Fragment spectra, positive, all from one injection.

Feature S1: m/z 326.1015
62.0602	15 C2H8NO+
84.0806	3
86.0962	21
87.0996	2
91.0540	13 C7H7+
92.0572	1
107.0490	3
117.0696	5 C9H9+
121.1012	1
123.0437	1
131.0490	3
145.0645	8 C10H9O+
154.0497	2
161.1319	2
173.0594	100 C11H9O2+
174.0627	6
217.0857	1
233.1644	8
234.1678	2
279.0649	1
308.1848	2
312.0624	2
Interpretation: [M+H]+ of C18H15NO5; best candidate, uncertain: Avenanthramide O, O=C(C=CC=Cc1ccc(O)cc1)Nc1ccc(O)cc1C(=O)O. Class: Benzene and substituted derivatives. It comes off at 4.3 min.
Possible structures for C18H15NO5 [M+H]+ (probability): Avenanthramide O, O=C(C=CC=Cc1ccc(O)cc1)Nc1ccc(O)cc1C(=O)O, p=64%; not listed, p=36%

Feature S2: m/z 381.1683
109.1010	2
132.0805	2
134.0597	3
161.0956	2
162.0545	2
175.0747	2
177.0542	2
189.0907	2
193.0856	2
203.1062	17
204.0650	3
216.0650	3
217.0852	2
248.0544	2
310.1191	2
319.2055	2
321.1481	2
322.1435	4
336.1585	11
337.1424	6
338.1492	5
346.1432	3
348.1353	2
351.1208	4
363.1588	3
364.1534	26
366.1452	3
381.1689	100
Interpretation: Ion formula C23H25O5+; adduct and structure open. Another ion of the same compound would help confirm this. It comes off at 4.3 min.

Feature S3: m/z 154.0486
55.0180	3
67.0542	3
81.0697	6
82.0286	10 C4H4NO+ loss of C3H4O2
93.0697	4
94.0286	3
95.0364	5
95.0853	3
99.0439	8 C5H7O2+ loss of C2HNO
107.0854	4
109.0282	5 C6H5O2+ loss of CH3NO
109.0646	5
109.1010	4
110.0235	27 C5H4NO2+ loss of C2H4O
111.0320	3
111.0801	4
112.0392	5 C5H6NO2+ loss of C2H2O
113.9634	6
122.0234	33 C6H4NO2+ loss of CH4O
123.0312	100 C6H5NO2+•
124.0345	4
127.0387	9 C6H7O3+ loss of HCN
131.9742	3
135.0802	4
136.0390	6 C7H6NO2+ loss of H2O
137.0231	14 C7H5O3+ loss of NH3
137.0593	3
154.0495	73 precursor
Interpretation: C7H8NO3+; most likely C7H7NO3 as [M+H]+. No structure assigned. It comes off at 4.3 min.

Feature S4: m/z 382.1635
107.0489	3
109.1009	7 C8H13+
121.1009	5 C9H13+
133.1009	3
134.0597	8 C8H8NO+
161.0956	6 C11H13O+
162.0546	8 C9H8NO2+
175.1114	3
179.1062	5 C11H15O2+
185.0957	6 C13H13O+
203.1062	58 C13H15O2+
204.0651	12 C11H10NO3+
204.1093	5
216.0650	10 C12H10NO3+
221.1164	6 C13H17O3+
230.0806	3
248.0548	6 C12H10NO5+
294.1117	3
309.0749	13 C18H13O5+ loss of C4H11N
320.1639	3
322.1426	15 C20H20NO3+ loss of C2H4O2
336.1584	41 C21H22NO3+ loss of CH2O2
337.1640	5
341.0469	3
346.1427	13 C22H20NO3+ loss of 2 H2O
364.1532	100 C22H22NO4+ loss of H2O
365.1564	14
382.1675	10 precursor
Interpretation: C22H24NO5+; most likely C22H23NO5 as [M+H]+. No structure assigned. It comes off at 4.3 min.

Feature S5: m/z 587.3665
97.1009	3
140.0339	19 C6H6NO3+
154.0494	10 C7H8NO3+
168.0649	1
175.0150	1
182.0808	4
208.0962	4 C11H14NO3+
231.0783	2
278.1743	100 C16H24NO3+
279.1777	8
292.1898	2
Interpretation: Tentative composition C33H51N2O7+. It comes off at 4.4 min.

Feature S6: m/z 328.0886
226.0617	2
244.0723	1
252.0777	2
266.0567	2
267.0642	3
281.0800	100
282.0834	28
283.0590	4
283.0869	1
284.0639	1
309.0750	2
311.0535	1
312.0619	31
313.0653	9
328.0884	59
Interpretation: C18H15O6+; most likely C18H14O6 as [M+H]+. No structure assigned. What was isolated is the M+1 isotope of that ion. It comes off at 4.4 min.

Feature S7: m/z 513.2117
103.0539	6 C8H7+
120.0805	91 C8H10N+
131.0488	58 C9H7O+
145.0756	12 C9H9N2+
157.0756	100 C10H9N2+
158.0793	5
261.1016	24 C17H13N2O+
262.1086	10 C17H14N2O+•
275.1172	48 C18H15N2O+
276.1206	6
286.1333	8 C19H16N3+
287.1169	73 C19H15N2O+
288.1203	9
302.1279	6 C19H16N3O+
303.1358	16 C19H17N3O+•
304.1434	43 C19H18N3O+
305.1471	5
320.1382	4 C19H18N3O2+
330.1228	5 C20H16N3O2+
333.1223	17 C20H17N2O3+
366.1436	76 C20H20N3O4+
367.1468	10
374.1640	10 C26H20N3+
377.1636	11 C26H21N2O+
416.1746	6 C28H22N3O+ loss of CH7NO4
451.2115	5 C28H27N4O2+ loss of CH2O3
495.2009	5 C29H27N4O4+ loss of H2O
513.2109	9 precursor
Interpretation: C29H29N4O5+; most likely C29H28N4O5 as [M+H]+. No structure assigned. Class: Carboxylic acids and derivatives. It comes off at 4.4 min.

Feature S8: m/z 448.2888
57.0701	11 C4H9+
60.0445	14 C2H6NO+
67.0542	21 C5H7+
69.0699	11 C5H9+
74.0236	100 C2H4NO2+
79.0541	12 C6H7+
81.0698	31 C6H9+
83.0853	14 C6H11+
95.0854	43 C7H11+
97.0646	41 C6H9O+
104.0340	42 C3H6NO3+
107.0854	14 C8H11+
109.1010	35 C8H13+
119.0854	13 C9H11+
121.1009	22 C9H13+
135.1166	16 C10H15+
139.0386	11 C7H7O3+
146.0446	12 C5H8NO4+
152.0703	26 C8H10NO2+
170.0809	26 C8H12NO3+
188.0917	19 C8H14NO4+
205.1950	14 C15H25+
207.1013	17 C12H15O3+
251.0910	13
326.1333	29
352.2473	56 C20H34NO4+ loss of C2H8O4
370.2578	62 C20H36NO5+ loss of C2H6O3
388.2683	78 C20H38NO6+ loss of C2H4O2
Interpretation: Tentative composition C22H42NO8+. It comes off at 4.4 min.

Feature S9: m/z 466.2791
127.0751	14 C7H11O2+
133.1009	16 C10H13+
139.0388	17 C7H7O3+
143.0700	40 C7H11O3+
149.0958	15 C10H13O+
159.0800	13 C11H11O+
167.0699	60 C9H11O3+
171.1165	26 C13H15+
195.0648	100 C10H11O4+
196.0682	13
213.1267	16 C15H17O+
221.0803	20 C12H13O4+
251.0907	13 C13H15O5+
261.1121	12 C15H17O4+
299.1634	26
314.1465	10
315.1578	11
317.1732	13 C19H25O4+
333.1688	11 C19H25O5+
335.1846	23 C19H27O5+
336.1219	12
341.1735	18
343.1888	22
359.1846	31
361.2000	11 C21H29O5+
367.1890	26 C23H27O4+ loss of C2H13NO3
385.2001	25 C23H29O5+ loss of C2H11NO2
449.1587	11
Interpretation: C25H40NO7+; most likely C25H36O7 as [M+NH4]+. No structure assigned. It comes off at 4.4 min.
Possible structures for C25H36O7 [M+NH4]+ (probability): COc1cc(C(=O)OC2CC(C)=CCCC3(C)OC3C(O)C2C(C)C)cc(OC)c1OC, p=38%; COc1cc(C(=O)OC2C=C(C)CCC3OC3(C)CC(O)C2C(C)C)cc(OC)c1OC, p=21%; COc1cc(C(=O)OC2CC3(C)OC3CCC(C)=CC(O)C2C(C)C)cc(OC)c1OC, p=5%; COc1cc(C(=O)OC2C(C(C)C)C(O)CC(C)=CCCC3(C)OC23)cc(OC)c1OC, p=5%; not listed, p=31%

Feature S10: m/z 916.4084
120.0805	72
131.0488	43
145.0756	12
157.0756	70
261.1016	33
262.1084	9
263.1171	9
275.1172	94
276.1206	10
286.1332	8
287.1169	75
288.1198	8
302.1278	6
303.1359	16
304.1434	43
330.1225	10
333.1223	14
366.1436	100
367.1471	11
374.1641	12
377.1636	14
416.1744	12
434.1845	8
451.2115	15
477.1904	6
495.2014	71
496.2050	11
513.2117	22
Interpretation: Fragments with one fitting formula: 157.0756 C10H9N2+, 145.0756 C9H9N2+, 120.0805 C8H10N+. Commonly read as 120.0805 (phenylalanine immonium), though other structures fit. Formula: undetermined. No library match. It comes off at 4.5 min.

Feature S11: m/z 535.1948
131.0489	1
135.0163	2
225.0631	1
226.0708	12 C10H12NO5+
241.0577	4
247.0574	1
255.0727	1
261.1019	1
275.1173	2
297.0990	3
299.1147	13 C18H16N2NaO+
300.1188	1
326.1261	2
370.1143	5 C20H17N3NaO3+
388.1263	2
430.1382	1
473.1933	1
475.1749	1
499.1731	3
517.1833	100 C29H26N4NaO4+ loss of H2O
518.1864	19
535.1978	10 precursor
Interpretation: Tentative composition C29H28N4NaO5+. It comes off at 4.5 min.

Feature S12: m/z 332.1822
131.0489	8 C9H7O+
146.0208	5 C6H5NNaO2+
147.0289	3 C6H6NNaO2+•
149.0938	2 C8H14NaO+
154.0493	2 C7H8NO3+
159.0800	3 C11H11O+
172.0364	8 C8H7NNaO2+
174.0521	13 C8H9NNaO2+
175.0604	5 C8H10NNaO2+•
177.0906	4 C11H13O2+
182.0443	3 C8H8NO4+
207.1011	7 C12H15O3+
208.1042	2
214.0832	7 C11H13NNaO2+
216.0630	4 C10H11NNaO3+
219.1010	17 C13H15O3+
228.0991	4 C12H15NNaO2+
230.1148	3 C12H17NNaO2+
247.1323	6 C15H19O3+ loss of C2H8NNaO
272.1235	2
275.1271	11
283.1533	4
284.1602	3
286.1406	8 C15H21NNaO3+ loss of C2H6O
301.1644	8 C16H24NNaO3+•
313.1423	3
314.1749	2
332.1832	100 precursor
Interpretation: Tentative composition C17H27NNaO4+. It comes off at 4.5 min.

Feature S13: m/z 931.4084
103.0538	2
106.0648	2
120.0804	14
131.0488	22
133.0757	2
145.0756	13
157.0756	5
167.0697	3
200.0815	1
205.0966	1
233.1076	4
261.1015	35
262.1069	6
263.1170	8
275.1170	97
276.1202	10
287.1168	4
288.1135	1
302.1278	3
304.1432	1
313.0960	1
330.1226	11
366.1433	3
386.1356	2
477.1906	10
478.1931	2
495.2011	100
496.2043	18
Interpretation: Fragments with one fitting formula: 145.0756 C9H9N2+, 120.0804 C8H10N+. Formula: undetermined. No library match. It comes off at 4.5 min.

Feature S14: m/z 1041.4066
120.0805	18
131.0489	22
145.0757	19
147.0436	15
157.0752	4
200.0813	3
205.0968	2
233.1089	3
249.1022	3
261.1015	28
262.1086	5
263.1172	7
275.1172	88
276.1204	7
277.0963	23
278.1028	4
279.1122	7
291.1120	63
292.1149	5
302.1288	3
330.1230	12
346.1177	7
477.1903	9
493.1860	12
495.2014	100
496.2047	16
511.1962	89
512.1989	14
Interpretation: Fragments with one fitting formula: 145.0757 C9H9N2+, 120.0805 C8H10N+. Commonly read as 120.0805 (phenylalanine immonium), though other structures fit. Formula: undetermined. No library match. It comes off at 4.5 min.

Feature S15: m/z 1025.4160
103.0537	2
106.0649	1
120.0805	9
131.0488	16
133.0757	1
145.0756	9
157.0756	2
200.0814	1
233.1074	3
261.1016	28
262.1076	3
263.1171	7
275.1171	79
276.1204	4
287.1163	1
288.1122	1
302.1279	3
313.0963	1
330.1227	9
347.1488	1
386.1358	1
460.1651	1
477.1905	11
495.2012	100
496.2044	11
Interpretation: Fragments with one fitting formula: 145.0756 C9H9N2+, 120.0805 C8H10N+. Formula: undetermined. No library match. It comes off at 4.5 min.

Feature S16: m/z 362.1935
125.0231	16 C6H5O3+
130.0649	23 C9H8N+
149.0945	7
153.0543	8 C8H9O3+
167.0699	10 C9H11O3+
176.0314	25 C7H7NNaO3+
177.0396	10 C7H8NNaO3+•
188.0704	9 C11H10NO2+
194.0422	14 C7H9NNaO4+
195.0647	8 C10H11O4+
202.0470	21 C9H9NNaO3+
204.0627	66 C9H11NNaO3+
205.0702	24 C9H12NNaO3+•
219.1006	8 C13H15O3+
237.0597	11 C9H12NNaO5+•
244.0940	19 C12H15NNaO3+
246.0731	23 C11H13NNaO4+
257.1169	10 C16H17O3+
258.1098	16 C13H17NNaO3+
274.1415	7 C14H21NNaO3+ loss of C4H8O2
298.1407	8
302.1354	10 C15H21NNaO4+ loss of C3H8O
313.1642	22
314.1715	34 C17H25NNaO3+ loss of CH4O2
316.1511	36 C16H23NNaO4+ loss of C2H6O
331.1745	100 C17H26NNaO4+•
332.1801	23
362.1965	28 precursor
Interpretation: C18H29NNaO5+; most likely C18H29NO5 as [M+Na]+. No structure assigned. It comes off at 4.5 min.

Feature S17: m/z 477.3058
72.0806	13 C4H10N+
86.0961	6 C5H12N+
103.0539	8 C8H7+
106.0648	7 C7H8N+
120.0804	24 C8H10N+
131.0488	66 C9H7O+
132.0521	4
145.0756	5 C9H9N2+
146.0596	4 C9H8NO+
157.0755	8 C10H9N2+
183.0547	5 C11H7N2O+
185.1643	8 C10H21N2O+
200.0813	10 C11H10N3O+
213.1591	8 C11H21N2O2+
233.1065	6 C16H13N2+
261.1014	100 C17H13N2O+
262.1063	18
265.1538	5 C14H21N2O3+
275.1170	18
287.1165	4
288.1122	5
302.1277	5
313.0958	7
330.1225	61
331.1261	9
347.1489	5
386.1359	8
460.1641	5
Interpretation: C25H41N4O5+; most likely C25H40N4O5 as [M+H]+. No structure assigned. Class: Polypeptides. This scan alone may not settle the call. It comes off at 4.5 min.
Possible structures for C25H40N4O5 [M+H]+ (probability): CCC(C)C(N)C(=O)NC(C(=O)NC(C(=O)NC(Cc1ccccc1)C(=O)O)C(C)C)C(C)C (in silico), p=15%; not listed, p=85%

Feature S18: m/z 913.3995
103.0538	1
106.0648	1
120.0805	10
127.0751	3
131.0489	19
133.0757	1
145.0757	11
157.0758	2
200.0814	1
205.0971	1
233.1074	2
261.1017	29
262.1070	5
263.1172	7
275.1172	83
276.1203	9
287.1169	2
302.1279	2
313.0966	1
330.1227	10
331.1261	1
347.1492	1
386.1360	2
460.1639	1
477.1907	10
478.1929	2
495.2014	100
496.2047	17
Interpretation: Fragments with one fitting formula: 145.0757 C9H9N2+, 120.0805 C8H10N+. Formula: undetermined. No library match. It comes off at 4.5 min.

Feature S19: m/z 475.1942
57.0343	3
99.0438	7 C5H7O2+
117.0544	4
137.0595	7 C8H9O2+
155.0699	11 C8H11O3+
193.0856	7 C11H13O3+
205.0855	2
211.0959	4 C11H15O4+
247.0959	5 C14H15O4+
253.1063	6 C13H17O5+
257.1168	3
273.0740	4
285.1116	42 C17H17O4+
286.1151	4
291.0857	100 C15H15O6+
292.0891	10
301.1061	4
303.1219	59 C17H19O5+
304.1253	7
329.1011	27 C18H17O6+
330.1046	3
341.1374	3
385.1269	6 C21H21O7+ loss of C4H10O2
397.1636	8 C23H25O6+ loss of C2H6O3
439.1738	22 C25H27O7+ loss of 2 H2O
440.1772	4
457.1845	10 C25H29O8+ loss of H2O
475.1902	8 precursor
Interpretation: Tentative composition C25H31O9+. It comes off at 4.5 min.

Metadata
Organism listed for the study: Alternaria
MS platform: Q Exactive
Sample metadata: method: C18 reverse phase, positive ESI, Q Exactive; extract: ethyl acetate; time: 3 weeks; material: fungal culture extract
Title: Chemical and Genetic Fungal Diversity
Keywords: LCMS, ALTERNARIA
Repository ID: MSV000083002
